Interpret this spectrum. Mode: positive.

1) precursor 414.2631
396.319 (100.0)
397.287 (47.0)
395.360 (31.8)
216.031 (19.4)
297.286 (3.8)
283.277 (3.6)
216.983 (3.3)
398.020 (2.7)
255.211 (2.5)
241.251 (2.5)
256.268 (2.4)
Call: Tentative composition C25H36NO4+. This scan alone may not settle the call. Much of the strong signal is not assigned to this ion. tR 32.6 min.

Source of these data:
Source given for the study: soil microbial community
Mass spectrometer: LTQ Orbitrap Velos Pro
Run details: method: LC-MS/MS positive mode, reversed-phase lipidomics; treatment: rewetting with water to 19% gravimetric water; material: arid grassland soil; time: 30 min after wet-up
Dataset: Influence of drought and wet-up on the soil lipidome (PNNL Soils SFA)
